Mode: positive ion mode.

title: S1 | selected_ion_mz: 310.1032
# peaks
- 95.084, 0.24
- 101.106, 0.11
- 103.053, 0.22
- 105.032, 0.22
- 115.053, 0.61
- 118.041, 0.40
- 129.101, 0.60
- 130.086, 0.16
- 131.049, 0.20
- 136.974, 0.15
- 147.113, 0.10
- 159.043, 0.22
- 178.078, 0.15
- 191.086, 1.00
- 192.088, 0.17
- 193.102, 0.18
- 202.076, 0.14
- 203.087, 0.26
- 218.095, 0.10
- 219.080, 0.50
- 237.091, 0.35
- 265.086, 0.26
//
Small ions: 101.106 C5H13N2+. Retention 442 s.

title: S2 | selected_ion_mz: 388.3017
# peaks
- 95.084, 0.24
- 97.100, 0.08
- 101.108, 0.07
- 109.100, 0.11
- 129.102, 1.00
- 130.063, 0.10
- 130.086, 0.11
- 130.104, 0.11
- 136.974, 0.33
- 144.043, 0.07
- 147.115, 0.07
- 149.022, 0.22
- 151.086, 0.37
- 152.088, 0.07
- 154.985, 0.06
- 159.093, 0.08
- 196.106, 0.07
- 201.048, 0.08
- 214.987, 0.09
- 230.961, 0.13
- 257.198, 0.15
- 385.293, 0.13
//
Small ions: 101.108 C5H13N2+, 97.100 C7H13+. Retention 444 s.

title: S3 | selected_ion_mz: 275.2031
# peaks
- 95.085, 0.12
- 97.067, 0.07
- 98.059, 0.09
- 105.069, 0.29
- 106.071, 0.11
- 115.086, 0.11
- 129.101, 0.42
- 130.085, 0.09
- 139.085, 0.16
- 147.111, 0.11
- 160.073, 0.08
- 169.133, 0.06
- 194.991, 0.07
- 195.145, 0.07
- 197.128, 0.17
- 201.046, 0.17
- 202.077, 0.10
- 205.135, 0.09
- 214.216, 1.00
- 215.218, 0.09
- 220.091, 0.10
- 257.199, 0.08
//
Unknown. Retention 453 s.

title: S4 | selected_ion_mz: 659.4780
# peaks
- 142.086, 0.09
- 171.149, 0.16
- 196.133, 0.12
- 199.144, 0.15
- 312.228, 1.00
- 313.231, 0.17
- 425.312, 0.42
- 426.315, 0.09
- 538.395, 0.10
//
[M+H]+ of C36H62N6O5; a weak lead is Rhabdopeptide L, CNC(C(=O)NC(C(=O)NC(C(=O)N(C)C(C(=O)N(C)C(C(=O)NCCc1ccccc1)C(C)C)C(C)C)C(C)C)C(C)C)C(C)C or something close to it. Estimated probability 0.52. Retention 468 s.
Fragment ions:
m/z 142.086 C7H12NO2+
m/z 171.149 C9H19N2O+
m/z 196.133 C11H18NO2+
m/z 199.144 C10H19N2O2+
Candidates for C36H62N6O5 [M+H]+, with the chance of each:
0.08 CC(C)C(N)C(=O)NC(C(=O)N(C)C(C(=O)N(C)C(C(=O)N(C)C(C(=O)NCCc1ccccc1)C(C)C)C(C)C)C(C)C)C(C)C (in silico)
0.05 Rhabdopeptide L, CNC(C(=O)NC(C(=O)NC(C(=O)N(C)C(C(=O)N(C)C(C(=O)NCCc1ccccc1)C(C)C)C(C)C)C(C)C)C(C)C)C(C)C
0.87 something else

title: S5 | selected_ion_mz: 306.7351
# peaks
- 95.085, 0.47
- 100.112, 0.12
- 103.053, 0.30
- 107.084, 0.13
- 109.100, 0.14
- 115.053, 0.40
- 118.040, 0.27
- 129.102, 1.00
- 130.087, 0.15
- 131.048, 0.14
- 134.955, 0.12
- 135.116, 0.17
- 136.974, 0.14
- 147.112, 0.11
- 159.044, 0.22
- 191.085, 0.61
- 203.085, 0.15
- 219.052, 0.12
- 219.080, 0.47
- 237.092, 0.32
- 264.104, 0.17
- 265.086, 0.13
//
Small ions: 100.112 C6H14N+. Retention 444 s.

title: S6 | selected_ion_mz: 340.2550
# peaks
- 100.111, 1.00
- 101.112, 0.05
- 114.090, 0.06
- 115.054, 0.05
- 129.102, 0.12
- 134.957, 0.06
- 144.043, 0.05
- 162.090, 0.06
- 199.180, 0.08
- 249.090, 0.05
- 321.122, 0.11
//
Tentative composition C18H34N3O3+. Possibly formed in the source. Estimated probability 0.75. Retention 452 s.
Fragment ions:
m/z 100.111 C6H14N+
m/z 114.090 C6H12NO+
m/z 115.054 C9H7+
m/z 144.043 C9H6NO+
m/z 162.090 C10H12NO+
m/z 199.180 C11H23N2O+

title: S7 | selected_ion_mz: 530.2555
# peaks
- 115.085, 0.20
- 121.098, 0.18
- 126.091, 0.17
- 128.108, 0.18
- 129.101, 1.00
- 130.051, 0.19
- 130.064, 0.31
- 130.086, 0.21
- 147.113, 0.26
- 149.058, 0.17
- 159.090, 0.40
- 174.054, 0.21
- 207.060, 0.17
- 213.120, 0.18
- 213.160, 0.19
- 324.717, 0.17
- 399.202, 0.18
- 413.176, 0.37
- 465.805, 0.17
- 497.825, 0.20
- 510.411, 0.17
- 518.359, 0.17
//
Small ions: 115.085 C5H11N2O+. Retention 452 s.

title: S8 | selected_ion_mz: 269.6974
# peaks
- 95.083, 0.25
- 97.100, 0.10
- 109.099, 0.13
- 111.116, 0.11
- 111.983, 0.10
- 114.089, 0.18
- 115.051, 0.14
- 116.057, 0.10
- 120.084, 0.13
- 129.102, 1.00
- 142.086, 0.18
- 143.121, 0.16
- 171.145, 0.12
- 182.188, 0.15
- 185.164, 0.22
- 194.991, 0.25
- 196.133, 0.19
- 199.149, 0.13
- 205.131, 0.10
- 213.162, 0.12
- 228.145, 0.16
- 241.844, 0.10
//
Not annotated. Retention 470 s.

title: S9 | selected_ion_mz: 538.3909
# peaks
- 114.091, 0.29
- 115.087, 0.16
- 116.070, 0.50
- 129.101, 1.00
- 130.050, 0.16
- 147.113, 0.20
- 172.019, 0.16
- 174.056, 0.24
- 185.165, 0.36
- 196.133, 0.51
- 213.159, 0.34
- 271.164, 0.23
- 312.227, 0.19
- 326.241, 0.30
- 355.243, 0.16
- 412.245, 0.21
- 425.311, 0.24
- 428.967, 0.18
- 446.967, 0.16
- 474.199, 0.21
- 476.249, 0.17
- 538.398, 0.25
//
Small ions: 116.070 C5H10NO2+, 115.087 C5H11N2O+. Retention 460 s.

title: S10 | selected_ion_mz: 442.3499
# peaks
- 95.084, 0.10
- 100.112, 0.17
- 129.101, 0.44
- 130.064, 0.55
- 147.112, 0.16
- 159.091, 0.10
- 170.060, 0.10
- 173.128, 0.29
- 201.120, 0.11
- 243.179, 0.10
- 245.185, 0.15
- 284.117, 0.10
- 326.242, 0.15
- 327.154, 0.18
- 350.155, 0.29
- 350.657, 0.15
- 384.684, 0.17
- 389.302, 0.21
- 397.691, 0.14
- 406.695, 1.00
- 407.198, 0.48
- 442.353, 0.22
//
Tentative composition C25H48NO5+. This scan alone may not settle the call. Some main peaks are unassigned, so the spectrum may be mixed. Retention 450 s.

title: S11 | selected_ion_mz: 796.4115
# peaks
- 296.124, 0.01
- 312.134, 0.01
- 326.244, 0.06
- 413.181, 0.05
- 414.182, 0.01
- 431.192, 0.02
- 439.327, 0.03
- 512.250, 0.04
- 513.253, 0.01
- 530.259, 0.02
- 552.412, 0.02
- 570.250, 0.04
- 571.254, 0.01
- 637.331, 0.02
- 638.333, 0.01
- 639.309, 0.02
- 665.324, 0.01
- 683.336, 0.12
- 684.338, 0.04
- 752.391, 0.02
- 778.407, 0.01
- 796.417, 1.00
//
Likely formula C38H59N7O10 ([M+Na]+, ion C38H59N7NaO10+). Another ion of the same compound would help confirm this. Estimated probability 0.72. Retention 451 s.
Fragment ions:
m/z 778.407 C38H57N7NaO9+ (loss of H2O)
m/z 796.417 C38H59N7NaO10+ (precursor)

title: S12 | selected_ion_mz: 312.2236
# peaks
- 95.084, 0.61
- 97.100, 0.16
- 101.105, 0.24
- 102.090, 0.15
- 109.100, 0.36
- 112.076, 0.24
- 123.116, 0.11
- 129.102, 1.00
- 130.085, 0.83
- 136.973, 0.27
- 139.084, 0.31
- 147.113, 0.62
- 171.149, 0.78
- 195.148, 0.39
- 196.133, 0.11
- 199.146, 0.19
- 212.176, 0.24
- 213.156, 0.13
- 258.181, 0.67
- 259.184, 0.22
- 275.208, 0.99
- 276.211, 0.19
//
Small ions: 101.105 C5H13N2+, 97.100 C7H13+. Retention 467 s.

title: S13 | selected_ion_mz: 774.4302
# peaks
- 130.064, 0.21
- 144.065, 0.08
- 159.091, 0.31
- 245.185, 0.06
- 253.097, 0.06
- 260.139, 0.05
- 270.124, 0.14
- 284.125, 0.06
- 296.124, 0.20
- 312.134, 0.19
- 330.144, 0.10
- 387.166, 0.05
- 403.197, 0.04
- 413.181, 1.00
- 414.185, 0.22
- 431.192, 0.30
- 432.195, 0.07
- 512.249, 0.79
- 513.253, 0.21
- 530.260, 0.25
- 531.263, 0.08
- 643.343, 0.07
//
Likely formula C38H59N7O10 ([M+H]+, ion C38H60N7O10+). Estimated probability 0.80. Retention 451 s.
Fragment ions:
m/z 130.064 C9H8N+
m/z 144.065 C6H10NO3+
m/z 159.091 C10H11N2+
m/z 245.185 C12H25N2O3+
m/z 260.139 C14H18N3O2+

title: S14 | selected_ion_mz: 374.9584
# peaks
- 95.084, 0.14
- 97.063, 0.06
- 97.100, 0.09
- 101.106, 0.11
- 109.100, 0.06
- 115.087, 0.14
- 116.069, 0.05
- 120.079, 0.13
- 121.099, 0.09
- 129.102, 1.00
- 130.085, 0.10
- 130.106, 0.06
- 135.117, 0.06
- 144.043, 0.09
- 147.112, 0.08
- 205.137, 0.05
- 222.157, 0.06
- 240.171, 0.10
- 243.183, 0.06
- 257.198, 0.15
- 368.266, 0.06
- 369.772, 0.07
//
Small ions: 135.117 C10H15+, 116.069 C5H10NO2+, 115.087 C5H11N2O+, 101.106 C5H13N2+, 97.100 C7H13+. Retention 445 s.

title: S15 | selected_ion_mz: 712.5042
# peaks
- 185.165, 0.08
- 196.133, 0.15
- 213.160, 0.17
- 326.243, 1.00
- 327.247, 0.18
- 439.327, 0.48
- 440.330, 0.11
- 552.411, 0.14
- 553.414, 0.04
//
[M+H]+ of C39H65N7O5; a weak lead is Rhabdopeptide J, CNC(C(=O)NC(C(=O)N(C)C(C(=O)N(C)C(C(=O)N(C)C(C(=O)NCCc1c[nH]c2ccccc12)C(C)C)C(C)C)C(C)C)C(C)C)C(C)C or something close to it. Estimated probability 0.51. Retention 465 s.
Fragment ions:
m/z 185.165 C10H21N2O+
m/z 196.133 C11H18NO2+
m/z 213.160 C11H21N2O2+
Candidates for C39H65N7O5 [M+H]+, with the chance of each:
0.37 Rhabdopeptide J, CNC(C(=O)NC(C(=O)N(C)C(C(=O)N(C)C(C(=O)N(C)C(C(=O)NCCc1c[nH]c2ccccc12)C(C)C)C(C)C)C(C)C)C(C)C)C(C)C
0.03 CC(C)C(N)C(=O)N(C)C(C(=O)N(C)C(C(=O)N(C)C(C(=O)N(C)C(C(=O)NCCc1c[nH]c2ccccc12)C(C)C)C(C)C)C(C)C)C(C)C (in silico)
0.60 something else

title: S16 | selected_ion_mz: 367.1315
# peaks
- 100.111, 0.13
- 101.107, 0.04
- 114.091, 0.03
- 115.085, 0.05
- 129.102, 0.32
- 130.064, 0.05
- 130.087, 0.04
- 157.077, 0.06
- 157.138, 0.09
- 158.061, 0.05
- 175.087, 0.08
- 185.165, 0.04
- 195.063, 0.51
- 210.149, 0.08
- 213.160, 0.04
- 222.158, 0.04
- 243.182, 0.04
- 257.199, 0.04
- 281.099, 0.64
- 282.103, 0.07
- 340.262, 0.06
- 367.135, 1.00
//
Small ions: 130.087 C6H12NO2+, 115.085 C5H11N2O+, 101.107 C5H13N2+, 100.111 C6H14N+. Retention 453 s.

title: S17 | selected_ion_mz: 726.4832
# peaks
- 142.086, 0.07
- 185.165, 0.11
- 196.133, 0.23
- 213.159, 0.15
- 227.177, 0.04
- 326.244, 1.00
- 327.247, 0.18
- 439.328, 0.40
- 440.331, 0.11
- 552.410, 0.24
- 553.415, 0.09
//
Likely formula C39H63N7O6 ([M+H]+, ion C39H64N7O6+). Estimated probability 0.81. Retention 443 s.
Fragment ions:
m/z 142.086 C7H12NO2+
m/z 185.165 C10H21N2O+
m/z 196.133 C11H18NO2+
m/z 213.159 C11H21N2O2+
m/z 227.177 C17H23+
Candidates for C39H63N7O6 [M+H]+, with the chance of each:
0.15 CNC(C(=O)NC(C(=O)N(C)C(C(=O)N(C)C(C(=O)N(C)C(C(=O)NCC(=O)c1c[nH]c2ccccc12)C(C)C)C(C)C)C(C)C)C(C)C)C(C)C (in silico)
0.03 CC(C)C(N)C(=O)N(C)C(C(=O)N(C)C(C(=O)N(C)C(C(=O)N(C)C(C(=O)NCC(=O)c1c[nH]c2ccccc12)C(C)C)C(C)C)C(C)C)C(C)C (in silico)
0.82 something else

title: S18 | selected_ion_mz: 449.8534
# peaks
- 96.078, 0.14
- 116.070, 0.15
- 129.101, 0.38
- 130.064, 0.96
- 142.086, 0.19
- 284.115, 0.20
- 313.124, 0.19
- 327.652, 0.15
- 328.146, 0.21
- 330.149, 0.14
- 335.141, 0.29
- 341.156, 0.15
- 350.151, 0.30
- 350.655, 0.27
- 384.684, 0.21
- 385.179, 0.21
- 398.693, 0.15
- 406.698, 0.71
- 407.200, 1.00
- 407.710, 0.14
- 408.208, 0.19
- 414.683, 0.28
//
Small ions: 116.070 C5H10NO2+. Retention 449 s.

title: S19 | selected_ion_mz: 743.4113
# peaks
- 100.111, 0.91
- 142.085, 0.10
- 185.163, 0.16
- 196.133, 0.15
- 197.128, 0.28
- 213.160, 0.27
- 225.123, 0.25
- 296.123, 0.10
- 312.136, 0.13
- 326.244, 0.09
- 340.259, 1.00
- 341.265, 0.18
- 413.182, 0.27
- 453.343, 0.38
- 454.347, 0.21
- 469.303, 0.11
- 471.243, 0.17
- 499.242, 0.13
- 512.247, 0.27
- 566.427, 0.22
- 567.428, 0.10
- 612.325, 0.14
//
Small ions: 100.111 C6H14N+. Retention 448 s.

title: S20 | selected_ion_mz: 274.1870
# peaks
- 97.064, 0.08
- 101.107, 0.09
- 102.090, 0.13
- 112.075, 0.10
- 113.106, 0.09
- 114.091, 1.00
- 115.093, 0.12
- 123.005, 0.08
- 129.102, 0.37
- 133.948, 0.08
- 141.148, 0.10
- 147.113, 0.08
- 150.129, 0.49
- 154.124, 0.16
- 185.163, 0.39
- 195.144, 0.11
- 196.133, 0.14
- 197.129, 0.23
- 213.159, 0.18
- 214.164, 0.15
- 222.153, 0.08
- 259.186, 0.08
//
Losses from the precursor: C2H4O2 to 214.164. Small ions: 113.106 C6H13N2+, 101.107 C5H13N2+. Retention 469 s.

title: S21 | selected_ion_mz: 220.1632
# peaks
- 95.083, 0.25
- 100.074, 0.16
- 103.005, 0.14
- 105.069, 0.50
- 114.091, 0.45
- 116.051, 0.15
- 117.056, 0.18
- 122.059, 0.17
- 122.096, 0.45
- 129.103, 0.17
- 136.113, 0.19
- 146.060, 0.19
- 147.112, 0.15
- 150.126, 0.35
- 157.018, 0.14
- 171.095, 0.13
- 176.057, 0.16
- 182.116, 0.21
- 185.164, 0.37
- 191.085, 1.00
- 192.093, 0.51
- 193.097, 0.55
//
Unknown. Retention 439 s.

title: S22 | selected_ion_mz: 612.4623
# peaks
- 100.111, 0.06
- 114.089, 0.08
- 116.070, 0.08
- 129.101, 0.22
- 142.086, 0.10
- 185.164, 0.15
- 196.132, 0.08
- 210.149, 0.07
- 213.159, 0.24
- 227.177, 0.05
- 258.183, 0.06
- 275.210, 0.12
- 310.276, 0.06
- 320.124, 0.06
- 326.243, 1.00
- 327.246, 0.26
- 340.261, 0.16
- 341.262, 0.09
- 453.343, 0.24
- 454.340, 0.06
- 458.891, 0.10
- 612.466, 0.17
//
Small ions: 116.070 C5H10NO2+, 100.111 C6H14N+. Retention 455 s.

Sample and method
Species: Photorhabdus or Xenorhabdus
Acquired on: impact
Preparation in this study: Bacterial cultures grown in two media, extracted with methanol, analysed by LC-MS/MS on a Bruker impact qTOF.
Method: Bruker impact qTOF LC-MS/MS
Material: bacterial culture extract
Extract: methanol
Dataset: PhotoXeno Thai screen
Tags: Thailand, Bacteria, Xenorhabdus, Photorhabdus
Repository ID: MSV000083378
